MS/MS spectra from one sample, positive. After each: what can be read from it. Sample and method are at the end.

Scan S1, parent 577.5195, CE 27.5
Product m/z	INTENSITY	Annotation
57.0704	0.82	C4H9+
71.0859	0.38	C5H11+
81.0704	0.45	C6H9+
83.0856	0.35	C6H11+
91.9497	1.00
91.9549	0.45
95.0859	0.71	C7H11+
97.1018	0.41	C7H13+
109.1021	0.31	C8H13+
204.7863	0.47
577.5195	0.86	precursor
Assignment: Tentative composition C37H69O4+. Likely class: Glycerolipids. Estimated probability 0.82. RT 595 s.

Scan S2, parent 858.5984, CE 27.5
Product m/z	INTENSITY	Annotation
86.0967	0.34	C5H12N+
91.9502	0.51
146.9824	0.96
156.1782	0.05
184.0746	0.05	C5H15NO4P+
332.7019	0.05
344.9575	0.05
356.9031	0.04
583.0245	0.06
597.4564	0.05	C38H61O5+
638.1677	0.06
653.5486	0.21
675.5343	1.00
799.5278	0.18	C47H76O8P+ loss of C3H9N
Assignment: Ion C50H85NO8P+, likely [M+H]+ of C50H84NO8P; structure open. This scan alone may not settle the call. Estimated probability 0.73. RT 663 s.

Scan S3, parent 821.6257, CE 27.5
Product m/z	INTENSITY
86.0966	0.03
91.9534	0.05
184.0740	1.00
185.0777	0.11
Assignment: Probably PC O-40:6, C48H86NO7P, as [M+H]+. What was isolated is the M+1 isotope of that ion. Estimated probability 0.79. RT 707 s.

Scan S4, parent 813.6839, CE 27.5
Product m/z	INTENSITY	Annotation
86.0967	0.04	C5H12N+
184.0741	1.00	C5H15NO4P+
Assignment: Ion C47H94N2O6P+, likely [M+H]+ of C47H93N2O6P; structure open. Likely class: Sphingolipids. Estimated probability 0.85. RT 894 s.

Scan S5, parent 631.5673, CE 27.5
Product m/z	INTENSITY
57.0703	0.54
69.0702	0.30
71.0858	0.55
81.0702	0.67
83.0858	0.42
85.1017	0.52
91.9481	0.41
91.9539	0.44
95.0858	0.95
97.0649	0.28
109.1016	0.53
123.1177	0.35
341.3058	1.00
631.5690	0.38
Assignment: Formula candidates: C41H75O4+, score 0.52. The first would be C41H74O4 as [M+H]+. If C41H75O4+: fragment formulas: 341.3058 C21H41O3+, 123.1177 C9H15+, 109.1016 C8H13+, 97.0649 C6H9O+, 95.0858 C7H11+, 85.1017 C6H13+, 83.0858 C6H11+, 81.0702 C6H9+, 71.0858 C5H11+, 69.0702 C5H9+, 57.0703 C4H9+. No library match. RT 733 s.

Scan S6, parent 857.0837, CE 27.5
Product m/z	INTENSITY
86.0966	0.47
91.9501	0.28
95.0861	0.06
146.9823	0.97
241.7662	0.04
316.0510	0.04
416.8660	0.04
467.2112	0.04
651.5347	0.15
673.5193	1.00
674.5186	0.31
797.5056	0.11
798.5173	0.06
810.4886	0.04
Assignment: No confident formula. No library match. RT 631 s.

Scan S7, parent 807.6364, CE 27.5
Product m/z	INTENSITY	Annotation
86.0967	0.26	C5H12N+
91.9510	0.12
146.9821	0.26	C2H5NaO4P+
184.0735	0.16
478.8950	0.03
602.8962	0.03
624.5715	1.00
655.2719	0.03
748.5629	0.26	C42H80NNaO6P+ loss of C3H9N
776.5641	0.03
782.4999	0.03
Assignment: A weak lead: SM 40:2;O2, C45H89N2O6P, [M+Na]+. Estimated probability 0.51. RT 762 s.

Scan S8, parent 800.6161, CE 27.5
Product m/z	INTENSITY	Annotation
65.9929	0.02
86.0971	0.05	C5H12N+
91.9507	0.11
97.1216	0.03
133.0292	0.03
139.8897	0.03
184.0739	1.00	C5H15NO4P+
437.4652	0.03
489.2393	0.03
529.7498	0.03
531.9995	0.03
563.2201	0.03
Assignment: Composition C45H87NO8P+; not identified further. Likely class: Glycerophospholipids. This scan alone may not settle the call. Estimated probability 0.98. RT 797 s.

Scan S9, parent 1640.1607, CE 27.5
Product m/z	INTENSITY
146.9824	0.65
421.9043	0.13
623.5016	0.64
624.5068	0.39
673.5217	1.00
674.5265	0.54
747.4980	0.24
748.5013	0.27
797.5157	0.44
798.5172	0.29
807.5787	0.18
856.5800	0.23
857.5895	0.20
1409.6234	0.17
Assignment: Tentative composition C94H165N2O16P2+. This ion alone may not settle the call. Much of the strong signal is not assigned to this ion. RT 627 s.

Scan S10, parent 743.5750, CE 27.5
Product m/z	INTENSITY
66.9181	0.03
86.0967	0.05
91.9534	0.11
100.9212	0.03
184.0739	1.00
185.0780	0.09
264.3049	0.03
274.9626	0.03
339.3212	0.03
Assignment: A weak lead: PC O-34:3, C42H80NO7P, [M+H]+. What was isolated is the M+1 isotope of that ion. Estimated probability 0.65. RT 625 s.

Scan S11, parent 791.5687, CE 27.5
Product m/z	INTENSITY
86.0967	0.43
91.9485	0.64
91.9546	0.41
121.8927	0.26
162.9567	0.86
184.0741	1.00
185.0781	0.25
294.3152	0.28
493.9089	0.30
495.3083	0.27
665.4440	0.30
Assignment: Composition C45H80N2O7P+; not identified further. This ion alone may not settle the call. RT 589 s.

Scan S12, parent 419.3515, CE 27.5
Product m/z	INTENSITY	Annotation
57.0703	0.06	C4H9+
71.0858	0.06	C5H11+
85.1013	0.04	C6H13+
107.0496	1.00	C7H7O+
121.0652	0.04
149.0603	0.11	C9H9O2+
Assignment: Ion C27H47O3+, likely [M+H]+ of C27H46O3; structure open. Likely class: Fatty Acyls. Estimated probability 0.97. RT 872 s.
Chance of each structure for C27H46O3 [M+H]+: 0.29 octadecyl 3-(4-hydroxyphenyl)propanoate, CCCCCCCCCCCCCCCCCCOC(=O)CCc1ccc(O)cc1; 0.71 other

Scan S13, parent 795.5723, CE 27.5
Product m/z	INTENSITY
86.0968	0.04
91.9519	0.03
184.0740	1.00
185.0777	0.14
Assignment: Tentative composition C45H81NO8P+. The spectrum may be mixed. RT 651 s.

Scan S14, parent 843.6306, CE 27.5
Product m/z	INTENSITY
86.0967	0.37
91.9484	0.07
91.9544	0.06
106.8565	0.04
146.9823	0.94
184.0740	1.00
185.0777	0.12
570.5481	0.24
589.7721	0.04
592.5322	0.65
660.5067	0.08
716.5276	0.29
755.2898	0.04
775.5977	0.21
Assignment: Tentative composition C47H89NO9P+. The spectrum may be mixed. RT 570 s.

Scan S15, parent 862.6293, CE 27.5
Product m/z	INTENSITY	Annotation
63.7901	0.04
67.1644	0.04
73.2456	0.04
86.0967	0.06	C5H12N+
91.9499	0.31
107.7909	0.04
125.1836	0.03
147.2435	0.04
151.3570	0.04
184.0740	1.00	C5H15NO4P+
Assignment: Tentative composition C50H89NO8P+. Estimated probability 0.82. RT 654 s.

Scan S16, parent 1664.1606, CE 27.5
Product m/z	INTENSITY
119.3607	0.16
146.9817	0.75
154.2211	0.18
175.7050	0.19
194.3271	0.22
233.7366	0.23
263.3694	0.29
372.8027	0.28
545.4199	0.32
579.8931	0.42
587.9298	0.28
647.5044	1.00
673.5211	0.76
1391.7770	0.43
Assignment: Tentative composition C96H165N2O16P2+. This ion alone may not settle the call. Much of the strong signal is not assigned to this ion. RT 587 s.

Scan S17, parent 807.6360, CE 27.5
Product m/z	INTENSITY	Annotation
86.0966	0.13	C5H12N+
87.1001	0.03
91.9486	0.05
91.9545	0.04
146.9715	0.03
146.9823	0.23
184.0739	1.00	C5H15NO4P+
185.0771	0.07
246.8235	0.02
623.5038	0.03
624.5060	0.24
719.0911	0.02
Assignment: A weak lead: SM 42:5;O2, C47H87N2O6P, [M+H]+. Estimated probability 0.67. The spectrum may be mixed. RT 634 s.

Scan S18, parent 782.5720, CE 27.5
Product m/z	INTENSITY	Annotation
86.0966	0.07	C5H12N+
91.9532	0.11
146.9823	0.09
184.0741	1.00	C5H15NO4P+
Assignment: Ion C44H81NO8P+, likely [M+H]+ of C44H80NO8P; structure open. Estimated probability 0.74. RT 809 s.

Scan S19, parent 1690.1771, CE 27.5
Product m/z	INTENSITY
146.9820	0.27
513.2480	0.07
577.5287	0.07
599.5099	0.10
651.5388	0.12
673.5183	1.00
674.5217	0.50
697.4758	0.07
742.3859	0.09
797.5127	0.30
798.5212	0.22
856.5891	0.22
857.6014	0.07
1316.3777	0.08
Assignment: Tentative composition C96H168N2NaO16P2+. This ion alone may not settle the call. Much of the strong signal is not assigned to this ion. RT 631 s.

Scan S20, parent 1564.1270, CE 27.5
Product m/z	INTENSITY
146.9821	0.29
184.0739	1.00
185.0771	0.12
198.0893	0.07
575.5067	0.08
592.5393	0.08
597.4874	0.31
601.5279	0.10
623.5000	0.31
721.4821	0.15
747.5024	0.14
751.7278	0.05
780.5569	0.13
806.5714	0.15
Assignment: Composition C88H161N2O16P2+; not identified further. This ion alone may not settle the call. Much of the strong signal is not assigned to this ion. RT 573 s.

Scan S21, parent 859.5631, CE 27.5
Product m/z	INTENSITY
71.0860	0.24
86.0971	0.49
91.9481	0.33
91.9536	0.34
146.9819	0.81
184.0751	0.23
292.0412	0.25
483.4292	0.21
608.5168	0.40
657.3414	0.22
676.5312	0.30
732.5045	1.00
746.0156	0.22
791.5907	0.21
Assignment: No confident formula. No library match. RT 612 s.

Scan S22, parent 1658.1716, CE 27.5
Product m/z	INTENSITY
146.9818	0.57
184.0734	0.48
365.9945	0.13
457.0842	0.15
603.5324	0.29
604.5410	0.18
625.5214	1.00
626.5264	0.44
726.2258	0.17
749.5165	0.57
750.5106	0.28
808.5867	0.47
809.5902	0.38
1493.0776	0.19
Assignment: Tentative composition C96H168N2NaO14P2+. This ion alone may not settle the call. Much of the strong signal is not assigned to this ion. RT 669 s.

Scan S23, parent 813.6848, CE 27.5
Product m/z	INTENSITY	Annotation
86.0968	0.04	C5H12N+
184.0741	1.00	C5H15NO4P+
Assignment: Ion C47H94N2O6P+, likely [M+H]+ of C47H93N2O6P; structure open. Likely class: Sphingolipids. Estimated probability 0.85. RT 916 s.

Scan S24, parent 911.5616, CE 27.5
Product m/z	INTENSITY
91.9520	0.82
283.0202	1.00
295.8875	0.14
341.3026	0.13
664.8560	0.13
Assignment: Tentative composition C47H85NaO13P+. RT 669 s.

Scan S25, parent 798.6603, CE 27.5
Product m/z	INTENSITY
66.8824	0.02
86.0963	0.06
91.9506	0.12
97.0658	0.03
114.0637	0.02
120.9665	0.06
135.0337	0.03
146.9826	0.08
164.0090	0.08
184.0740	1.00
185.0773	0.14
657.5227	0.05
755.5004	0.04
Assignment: Probably SM 41:3;O2, C46H89N2O6P, as [M+H]+. What was isolated is the M+1 isotope of that ion. Estimated probability 0.85. The spectrum may be mixed. RT 717 s.

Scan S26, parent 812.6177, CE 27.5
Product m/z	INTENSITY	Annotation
86.0967	0.04	C5H12N+
184.0741	1.00	C5H15NO4P+
Assignment: Ion C46H87NO8P+, likely [M+H]+ of C46H86NO8P; structure open. Estimated probability 0.89. RT 716 s.

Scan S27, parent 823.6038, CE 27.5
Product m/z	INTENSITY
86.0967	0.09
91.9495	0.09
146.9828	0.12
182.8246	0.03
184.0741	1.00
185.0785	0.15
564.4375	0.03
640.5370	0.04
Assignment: Tentative composition C47H85NO8P+. The spectrum may be mixed. RT 717 s.

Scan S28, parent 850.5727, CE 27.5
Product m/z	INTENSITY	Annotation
86.0967	0.59	C5H12N+
91.9483	0.23
91.9542	0.28
127.8452	0.10
146.9822	0.24
162.9561	1.00	C2H5KO4P+
174.1125	0.10	C8H16NO3+
184.0737	0.68
407.8339	0.11
599.5013	0.16
666.4879	0.14
791.5035	0.14	C43H77KO8P+ loss of C3H9N
Assignment: Probably PC 38:3, C46H86NO8P, as [M+K]+. This ion alone may not settle the call. Estimated probability 0.81. RT 714 s.

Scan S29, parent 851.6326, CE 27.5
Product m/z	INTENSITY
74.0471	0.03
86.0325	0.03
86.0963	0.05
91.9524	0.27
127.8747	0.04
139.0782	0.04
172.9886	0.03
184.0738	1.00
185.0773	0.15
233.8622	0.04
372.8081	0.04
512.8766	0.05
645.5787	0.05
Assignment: Tentative composition C49H89NO8P+. RT 775 s.

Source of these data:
MS platform: Thermo Q Exactive Orbitrap
Run type: pooled QC
Run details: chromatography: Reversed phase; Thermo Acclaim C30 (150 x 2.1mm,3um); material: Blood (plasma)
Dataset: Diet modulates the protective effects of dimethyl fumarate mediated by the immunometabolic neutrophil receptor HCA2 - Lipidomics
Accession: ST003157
